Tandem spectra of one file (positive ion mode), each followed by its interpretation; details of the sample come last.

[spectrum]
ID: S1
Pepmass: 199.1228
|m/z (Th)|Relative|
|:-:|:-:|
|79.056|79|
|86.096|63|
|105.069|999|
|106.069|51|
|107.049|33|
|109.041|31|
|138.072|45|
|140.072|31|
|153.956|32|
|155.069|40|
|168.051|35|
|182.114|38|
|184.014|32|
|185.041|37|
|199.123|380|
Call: Composition C13H15N2+; not identified further. A better scan would help confirm this. (p = 0.98). RT 1.5 min.
Peaks:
  79.056 = C6H7+
  105.069 = C8H9+ (loss of C5H6N2)
  199.123 = C13H15N2+ precursor
Possible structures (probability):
  1-[(3-methylphenyl)methyl]pyridin-1-ium-2-amine, Cc1cccc(C[n+]2ccccc2N)c1 as [M]+, p=0.43
  1-[(3-methylphenyl)methyl]pyridin-4-imine, Cc1cccc(Cn2ccc(=N)cc2)c1 as [M+H]+, p=0.14
  other, p=0.43

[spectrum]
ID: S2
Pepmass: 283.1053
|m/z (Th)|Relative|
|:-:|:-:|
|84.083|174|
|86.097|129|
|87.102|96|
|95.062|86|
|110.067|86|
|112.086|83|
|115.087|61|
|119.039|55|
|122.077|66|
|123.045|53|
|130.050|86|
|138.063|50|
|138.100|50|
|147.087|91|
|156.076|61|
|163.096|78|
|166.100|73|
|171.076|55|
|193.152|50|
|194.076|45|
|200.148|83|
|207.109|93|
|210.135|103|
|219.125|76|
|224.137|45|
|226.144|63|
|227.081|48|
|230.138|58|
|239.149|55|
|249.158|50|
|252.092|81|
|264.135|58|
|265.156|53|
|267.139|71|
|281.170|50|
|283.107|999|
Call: Composition C14H16N2NaO3+; not identified further. This ion alone may not settle the call. RT 1.5 min.

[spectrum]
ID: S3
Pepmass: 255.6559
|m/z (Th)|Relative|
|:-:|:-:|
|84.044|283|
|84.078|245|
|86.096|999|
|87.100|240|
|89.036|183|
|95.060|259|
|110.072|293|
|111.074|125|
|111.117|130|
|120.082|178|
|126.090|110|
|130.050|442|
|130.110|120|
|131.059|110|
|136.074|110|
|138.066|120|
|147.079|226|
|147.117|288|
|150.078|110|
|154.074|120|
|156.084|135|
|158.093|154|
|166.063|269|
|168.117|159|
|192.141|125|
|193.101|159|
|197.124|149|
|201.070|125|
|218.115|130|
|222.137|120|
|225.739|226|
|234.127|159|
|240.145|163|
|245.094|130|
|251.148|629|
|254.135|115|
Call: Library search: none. Formula: undetermined. RT 1.6 min.

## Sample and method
Species named by the depositors: Escherichia coli
Instrument: maXis 4G
Material: culture supernatant
Medium: tryptic soy broth
Extract: solid-phase extraction, methanol eluate
Data set: AMG Bloom Attack
MassIVE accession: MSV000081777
